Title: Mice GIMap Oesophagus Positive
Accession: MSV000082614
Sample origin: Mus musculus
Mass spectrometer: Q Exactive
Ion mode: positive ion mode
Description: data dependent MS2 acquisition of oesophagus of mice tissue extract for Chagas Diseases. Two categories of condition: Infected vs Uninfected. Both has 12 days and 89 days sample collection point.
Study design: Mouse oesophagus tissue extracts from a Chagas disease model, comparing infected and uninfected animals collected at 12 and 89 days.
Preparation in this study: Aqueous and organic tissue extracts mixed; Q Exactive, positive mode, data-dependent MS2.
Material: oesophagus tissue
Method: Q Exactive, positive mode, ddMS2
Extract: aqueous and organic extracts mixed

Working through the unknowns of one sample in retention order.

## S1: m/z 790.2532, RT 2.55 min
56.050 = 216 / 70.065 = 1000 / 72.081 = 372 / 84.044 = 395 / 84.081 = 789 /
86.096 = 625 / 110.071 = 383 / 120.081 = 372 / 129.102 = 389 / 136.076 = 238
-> By mass alone: 129.102 C6H13N2O+, 86.096 C5H12N+, 84.081 C5H10N+, 84.044 C4H6NO+, 70.065 C4H8N+. Possible markers: 86.096 (leucine or isoleucine immonium), 84.081 (lysine or pipecolate immonium), 84.044 (glutamate or glutamine fragment). No formula scored well. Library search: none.

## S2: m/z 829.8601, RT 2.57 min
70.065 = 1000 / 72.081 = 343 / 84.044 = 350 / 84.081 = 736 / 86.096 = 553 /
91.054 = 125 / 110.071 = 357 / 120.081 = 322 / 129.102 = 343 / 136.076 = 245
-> By mass alone: 110.071 C5H8N3+, 86.096 C5H12N+, 84.081 C5H10N+, 84.044 C4H6NO+, 70.065 C4H8N+. Possible markers: 110.071 (histidine immonium), 86.096 (leucine or isoleucine immonium), 84.081 (lysine or pipecolate immonium). No formula scored well. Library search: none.

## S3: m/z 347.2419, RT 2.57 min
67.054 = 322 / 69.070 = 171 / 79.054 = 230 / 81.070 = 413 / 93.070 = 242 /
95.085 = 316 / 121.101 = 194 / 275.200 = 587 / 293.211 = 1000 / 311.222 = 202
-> Neutral losses: 2 H2O to 311.222, 3 H2O to 293.211. C18H35O6+; most likely C18H34O6 as [M+H]+. No structure assigned. Class: Fatty Acyls. (p = 0.98).
Ranked candidates for C18H34O6 [M+H]+: Phloionic acid, O=C(O)CCCCCCCC(O)C(O)CCCCCCCC(=O)O (30%); something else (70%)

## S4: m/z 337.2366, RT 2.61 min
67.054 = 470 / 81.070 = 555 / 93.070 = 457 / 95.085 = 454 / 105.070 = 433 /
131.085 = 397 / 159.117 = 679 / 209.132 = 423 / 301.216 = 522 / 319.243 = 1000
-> Neutral losses: 2 H2O to 301.216. Fragment formulas: 159.117 C12H15+, 81.070 C6H9+. Ion formula C20H33O4+; adduct and structure open. (p = 0.99)

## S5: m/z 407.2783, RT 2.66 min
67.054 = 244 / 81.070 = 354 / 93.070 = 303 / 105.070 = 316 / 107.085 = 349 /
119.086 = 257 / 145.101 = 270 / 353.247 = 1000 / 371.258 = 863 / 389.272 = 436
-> Neutral losses: 2 H2O to 371.258, 3 H2O to 353.247. By mass alone: 145.101 C11H13+, 107.085 C8H11+, 105.070 C8H9+, 93.070 C7H9+, 81.070 C6H9+. No formula scored well. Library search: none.

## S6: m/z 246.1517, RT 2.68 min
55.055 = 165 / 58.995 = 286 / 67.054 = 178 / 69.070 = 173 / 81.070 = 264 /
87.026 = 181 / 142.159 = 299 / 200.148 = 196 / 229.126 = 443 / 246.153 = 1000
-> Neutral losses: NH3 to 229.126. [M+H]+ of C12H23NO2S; best candidate, uncertain: 2-octyl-1,3-thiazolidine-4-carboxylic acid, CCCCCCCCC1NC(C(=O)O)CS1. Class: Carboxylic acids and derivatives. (p = 0.69).
Ranked candidates for C12H23NO2S [M+H]+: 2-octyl-1,3-thiazolidine-4-carboxylic acid, CCCCCCCCC1NC(C(=O)O)CS1 (69%); something else (31%)

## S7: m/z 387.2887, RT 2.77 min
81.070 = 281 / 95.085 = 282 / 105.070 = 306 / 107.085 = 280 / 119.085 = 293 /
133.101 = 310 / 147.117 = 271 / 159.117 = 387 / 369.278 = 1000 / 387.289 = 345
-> Neutral losses: H2O to 369.278. Main product ions: 369.278 C25H37O2+, 159.117 C12H15+, 133.101 C10H13+, 105.070 C8H9+. Likely COC(=O)CCC(C)C1CCC2C3C(O)C(O)C4CC(O)CCC4(C)C3CCC12C or a close isomer (C25H42O5, [M+H-2H2O]+). Class: Steroids and steroid derivatives. (p = 0.83).
Ranked candidates: COC(=O)CCC(C)C1CCC2C3C(O)C(O)C4CC(O)CCC4(C)C3CCC12C as [M+H-2H2O]+ (23%); COC(=O)CCC(C)C1CCC2C3C(O)CC4(O)CC(O)CCC4(C)C3CCC12C as [M+H-2H2O]+ (8%); COC(=O)CCC(C)C1CCC2C3CC(=O)C4CC(O)CCC4(C)C3CCC12C as [M+H-H2O]+ (4%); something else (65%)

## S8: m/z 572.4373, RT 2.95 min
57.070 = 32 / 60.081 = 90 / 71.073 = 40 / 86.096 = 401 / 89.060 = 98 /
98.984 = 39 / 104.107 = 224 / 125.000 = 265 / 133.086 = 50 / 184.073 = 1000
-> By mass alone: 133.086 C6H13O3+, 104.107 C5H14NO+, 89.060 C4H9O2+, 86.096 C5H12N+, 60.081 C3H10N+. Possible markers: 104.107 (choline). No formula scored well. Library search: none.

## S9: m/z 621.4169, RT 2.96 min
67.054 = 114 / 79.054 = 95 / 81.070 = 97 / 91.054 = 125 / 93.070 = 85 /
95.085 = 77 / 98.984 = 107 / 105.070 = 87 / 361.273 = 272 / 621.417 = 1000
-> C30H62NaO11+; most likely C30H62O11 as [M+Na]+. No structure assigned. Class: Organooxygen compounds. Another ion of the same compound would help confirm this. (p = 0.92)

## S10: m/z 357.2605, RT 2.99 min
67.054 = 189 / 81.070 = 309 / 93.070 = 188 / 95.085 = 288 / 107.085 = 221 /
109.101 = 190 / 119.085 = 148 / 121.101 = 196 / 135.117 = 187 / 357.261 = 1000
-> Best ion formula, uncertain: C18H38NaO5+. Another ion of the same compound would help confirm this. (p = 0.66)

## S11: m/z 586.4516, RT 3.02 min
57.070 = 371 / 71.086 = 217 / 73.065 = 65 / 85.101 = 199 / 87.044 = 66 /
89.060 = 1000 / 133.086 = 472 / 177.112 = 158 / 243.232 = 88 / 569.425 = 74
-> Main product ions: 133.086 C6H13O3+, 89.060 C4H9O2+, 71.086 C5H11+, 57.070 C4H9+. [M+NH4]+ of C29H60O10; a weak lead is CCCCCCCCCCCOCCOCCOCCOCCOCCOCCOCCOCCOCCO or something close to it. Class: Organooxygen compounds. (p = 0.62).
Ranked candidates for C29H60O10 [M+NH4]+: CCCCCCCCCCCOCCOCCOCCOCCOCCOCCOCCOCCOCCO (62%); something else (38%)

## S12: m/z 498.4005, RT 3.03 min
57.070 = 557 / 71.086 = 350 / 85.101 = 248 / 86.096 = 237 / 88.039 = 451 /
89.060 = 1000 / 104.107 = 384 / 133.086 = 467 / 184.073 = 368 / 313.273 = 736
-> By mass alone: 133.086 C6H13O3+, 104.107 C5H14NO+, 89.060 C4H9O2+, 88.039 C3H6NO2+, 57.070 C4H9+. Possible markers: 133.086 (polyethylene glycol unit), 104.107 (choline), 89.060 (polyethylene glycol unit). No formula scored well. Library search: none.

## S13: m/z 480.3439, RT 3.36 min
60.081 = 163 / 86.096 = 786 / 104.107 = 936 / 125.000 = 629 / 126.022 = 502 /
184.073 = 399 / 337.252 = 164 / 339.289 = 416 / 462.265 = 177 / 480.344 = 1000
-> Tentatively the lipid LPC O-16:1 (C24H50NO6P, [M+H]+). Another ion of the same compound would help confirm this. (p = 0.53)

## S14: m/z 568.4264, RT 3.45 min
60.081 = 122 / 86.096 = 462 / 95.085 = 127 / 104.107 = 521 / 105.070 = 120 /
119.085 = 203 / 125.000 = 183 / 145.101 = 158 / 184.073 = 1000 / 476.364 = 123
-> By mass alone: 145.101 C11H13+, 119.085 C9H11+, 104.107 C5H14NO+, 95.085 C7H11+, 86.096 C5H12N+. Possible markers: 104.107 (choline). No formula scored well. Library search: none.

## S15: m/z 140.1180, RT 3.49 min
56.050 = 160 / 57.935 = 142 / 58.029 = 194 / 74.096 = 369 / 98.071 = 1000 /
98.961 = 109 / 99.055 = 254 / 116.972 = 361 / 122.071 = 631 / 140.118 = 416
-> Neutral losses: C3H6 to 98.071. Peaks explained: 98.071 C4H8N3+, 74.096 C4H12N+, 56.050 C3H6N+. Ion formula C7H14N3+; adduct and structure open.
